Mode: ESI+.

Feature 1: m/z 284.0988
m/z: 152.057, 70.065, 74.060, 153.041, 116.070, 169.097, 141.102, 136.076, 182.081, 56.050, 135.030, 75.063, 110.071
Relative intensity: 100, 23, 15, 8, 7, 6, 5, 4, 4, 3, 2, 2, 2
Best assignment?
[M+H]+ of C10H13N5O5; best candidate, uncertain: Guanosine, Nc1nc2c(ncn2C2OC(CO)C(O)C2O)c(=O)[nH]1. Confidence 0.65. RT 70 s.
Assigned peaks: 169.097 = C8H13N2O2+; 153.041 = C5H5N4O2+; 152.057 = C5H6N5O+; 141.102 = C7H13N2O+; 116.070 = C5H10NO2+; 74.060 = C3H8NO+; 70.065 = C4H8N+
Candidates for C10H13N5O5 [M+H]+, with the chance of each: Guanosine, Nc1nc2c(ncn2C2OC(CO)C(O)C2O)c(=O)[nH]1 (65%); not listed (35%)

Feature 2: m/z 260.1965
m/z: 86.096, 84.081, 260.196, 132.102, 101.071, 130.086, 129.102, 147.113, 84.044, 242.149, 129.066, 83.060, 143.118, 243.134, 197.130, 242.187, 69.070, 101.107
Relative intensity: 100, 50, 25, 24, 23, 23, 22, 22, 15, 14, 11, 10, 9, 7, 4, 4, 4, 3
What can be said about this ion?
Likely H-Lys-Leu-OH, CC(C)CC(NC(=O)C(N)CCCCN)C(=O)O or a close isomer (C12H25N3O3, [M+H]+). Confidence 0.77. RT 160 s.
Assigned peaks: 260.196 = C12H26N3O3+ (precursor); 147.113 = C6H15N2O2+; 143.118 = C7H15N2O+; 132.102 = C6H14NO2+; 130.086 = C6H12NO2+; 129.102 = C6H13N2O+; 129.066 = C5H9N2O2+; 101.071 = C4H9N2O+; 86.096 = C5H12N+; 84.081 = C5H10N+; 84.044 = C4H6NO+; 83.060 = C4H7N2+
Candidates for C12H25N3O3 [M+H]+, with the chance of each: H-Lys-Leu-OH, CC(C)CC(NC(=O)C(N)CCCCN)C(=O)O (15%); Lysyl-Isoleucine, CCC(C)C(NC(=O)C(N)CCCCN)C(=O)O (5%); not listed (80%)

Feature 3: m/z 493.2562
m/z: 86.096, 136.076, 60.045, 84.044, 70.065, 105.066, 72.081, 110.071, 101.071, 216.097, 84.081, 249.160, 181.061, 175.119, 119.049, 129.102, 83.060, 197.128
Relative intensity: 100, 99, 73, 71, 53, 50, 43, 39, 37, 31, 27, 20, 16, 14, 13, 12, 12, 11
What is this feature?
Small ions: 136.076 C8H10NO+, 129.102 C6H13N2O+, 110.071 C5H8N3+, 105.066 C3H9N2O2+, 101.071 C4H9N2O+, 86.096 C5H12N+, 84.081 C5H10N+, 84.044 C4H6NO+, 83.060 C4H7N2+, 72.081 C4H10N+, 70.065 C4H8N+, 60.045 C2H6NO+. No formula scored well. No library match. RT 200 s.

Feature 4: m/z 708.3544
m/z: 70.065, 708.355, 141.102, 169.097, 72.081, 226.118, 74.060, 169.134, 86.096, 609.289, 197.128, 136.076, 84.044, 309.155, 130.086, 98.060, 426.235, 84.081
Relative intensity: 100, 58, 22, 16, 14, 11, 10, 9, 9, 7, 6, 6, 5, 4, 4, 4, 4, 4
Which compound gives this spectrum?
Small ions: 169.134 C9H17N2O+, 169.097 C8H13N2O2+, 141.102 C7H13N2O+, 136.076 C8H10NO+, 86.096 C5H12N+, 74.060 C3H8NO+, 72.081 C4H10N+, 70.065 C4H8N+. Tentative formulas, best first: C31H54N3O15+ (100% of fragment height). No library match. RT 202 s.

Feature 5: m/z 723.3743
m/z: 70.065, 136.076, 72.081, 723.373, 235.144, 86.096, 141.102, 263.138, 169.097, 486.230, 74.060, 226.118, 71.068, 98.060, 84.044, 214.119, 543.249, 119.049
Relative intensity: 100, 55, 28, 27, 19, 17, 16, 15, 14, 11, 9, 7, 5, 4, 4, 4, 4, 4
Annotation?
Likely formula C33H51N7O11 ([M+H]+, ion C33H52N7O11+). What was isolated is the M+1 isotope of that ion. Confidence 0.85. RT 211 s.

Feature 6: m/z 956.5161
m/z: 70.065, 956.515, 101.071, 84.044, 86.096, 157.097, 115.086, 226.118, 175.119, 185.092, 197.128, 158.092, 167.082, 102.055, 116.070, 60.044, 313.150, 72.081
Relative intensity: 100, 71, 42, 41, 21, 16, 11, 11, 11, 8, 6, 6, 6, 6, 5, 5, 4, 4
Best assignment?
Small ions: 167.082 C8H11N2O2+, 158.092 C6H12N3O2+, 157.097 C7H13N2O2+, 116.070 C5H10NO2+, 115.086 C5H11N2O+, 102.055 C4H8NO2+, 101.071 C4H9N2O+, 86.096 C5H12N+, 84.044 C4H6NO+, 70.065 C4H8N+. No formula scored well. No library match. RT 213 s.

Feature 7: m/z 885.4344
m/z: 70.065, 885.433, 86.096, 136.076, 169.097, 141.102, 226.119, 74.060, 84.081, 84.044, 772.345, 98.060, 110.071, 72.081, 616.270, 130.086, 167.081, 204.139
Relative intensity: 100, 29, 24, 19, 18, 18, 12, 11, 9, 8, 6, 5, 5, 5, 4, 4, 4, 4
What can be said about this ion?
Small ions: 169.097 C8H13N2O2+, 141.102 C7H13N2O+, 136.076 C8H10NO+, 98.060 C5H8NO+, 86.096 C5H12N+, 84.081 C5H10N+, 84.044 C4H6NO+, 74.060 C3H8NO+, 70.065 C4H8N+. No formula scored well. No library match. RT 227 s.

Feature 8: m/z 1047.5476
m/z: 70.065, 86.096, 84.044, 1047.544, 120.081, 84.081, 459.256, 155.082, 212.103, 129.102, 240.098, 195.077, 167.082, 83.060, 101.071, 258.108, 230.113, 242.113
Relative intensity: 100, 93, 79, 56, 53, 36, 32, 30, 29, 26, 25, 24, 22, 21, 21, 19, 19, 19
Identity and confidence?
Likely formula C47H74N12O15 ([M+H]+, ion C47H75N12O15+). Class: Polypeptides. Confidence 0.85. RT 229 s.
Assigned peaks: 1047.544 = C47H75N12O15+ (precursor); 258.108 = C10H16N3O5+; 242.113 = C10H16N3O4+; 240.098 = C10H14N3O4+; 230.113 = C9H16N3O4+; 212.103 = C9H14N3O3+; 195.077 = C9H11N2O3+; 167.082 = C8H11N2O2+; 155.082 = C7H11N2O2+; 129.102 = C6H13N2O+; 120.081 = C8H10N+; 101.071 = C4H9N2O+; 86.096 = C5H12N+; 84.081 = C5H10N+; 84.044 = C4H6NO+; 83.060 = C4H7N2+; 70.065 = C4H8N+

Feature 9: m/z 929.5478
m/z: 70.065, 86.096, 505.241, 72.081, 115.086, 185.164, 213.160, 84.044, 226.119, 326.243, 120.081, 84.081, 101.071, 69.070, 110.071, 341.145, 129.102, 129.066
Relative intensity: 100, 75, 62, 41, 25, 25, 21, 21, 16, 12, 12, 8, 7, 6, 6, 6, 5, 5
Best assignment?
Small ions: 129.102 C6H13N2O+, 129.066 C5H9N2O2+, 120.081 C8H10N+, 115.086 C5H11N2O+, 110.071 C5H8N3+, 101.071 C4H9N2O+, 86.096 C5H12N+, 84.081 C5H10N+, 84.044 C4H6NO+, 72.081 C4H10N+, 70.065 C4H8N+, 69.070 C5H9+. No formula scored well. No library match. RT 276 s.

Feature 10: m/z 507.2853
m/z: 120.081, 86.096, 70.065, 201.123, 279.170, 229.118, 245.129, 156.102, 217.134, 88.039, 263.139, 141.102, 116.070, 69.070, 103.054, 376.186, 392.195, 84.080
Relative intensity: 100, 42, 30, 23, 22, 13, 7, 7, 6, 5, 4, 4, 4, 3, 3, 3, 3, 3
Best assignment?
Small ions: 156.102 C8H14NO2+, 120.081 C8H10N+, 86.096 C5H12N+, 70.065 C4H8N+. Tentative formulas, best first: C30H39N2O5+ (91% of fragment height). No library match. RT 279 s.

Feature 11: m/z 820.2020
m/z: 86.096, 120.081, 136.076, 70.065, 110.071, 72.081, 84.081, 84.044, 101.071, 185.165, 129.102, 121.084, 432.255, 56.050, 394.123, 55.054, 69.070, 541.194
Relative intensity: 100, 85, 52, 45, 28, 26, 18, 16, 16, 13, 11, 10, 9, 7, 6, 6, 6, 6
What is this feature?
Small ions: 136.076 C8H10NO+, 129.102 C6H13N2O+, 120.081 C8H10N+, 110.071 C5H8N3+, 101.071 C4H9N2O+, 86.096 C5H12N+, 84.081 C5H10N+, 84.044 C4H6NO+, 72.081 C4H10N+, 70.065 C4H8N+, 69.070 C5H9+, 56.050 C3H6N+, 55.054 C4H7+. No formula scored well. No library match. RT 291 s.

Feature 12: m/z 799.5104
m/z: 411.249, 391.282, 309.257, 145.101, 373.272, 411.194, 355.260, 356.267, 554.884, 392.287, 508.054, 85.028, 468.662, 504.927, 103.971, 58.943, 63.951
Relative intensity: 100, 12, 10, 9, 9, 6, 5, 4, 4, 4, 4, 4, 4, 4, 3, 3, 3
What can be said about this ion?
Likely formula C24H36O4 ([2M+Na]+, ion C48H72NaO8+). This ion alone may not settle the call. Confidence 0.81. RT 391 s.
Assigned peaks: 411.249 = C24H36NaO4+; 411.194 = C28H27O3+; 355.260 = C22H36NaO2+; 309.257 = C23H33+; 145.101 = C11H13+

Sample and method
Source: Mus musculus
Instrument: Q Exactive
Preparation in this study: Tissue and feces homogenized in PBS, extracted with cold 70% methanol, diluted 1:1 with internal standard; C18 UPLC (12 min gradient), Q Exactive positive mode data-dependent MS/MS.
Sample: extract: 70% methanol; genotype: wild type; material: feces
Study: BAAT knockout mouse metabolome
Accession: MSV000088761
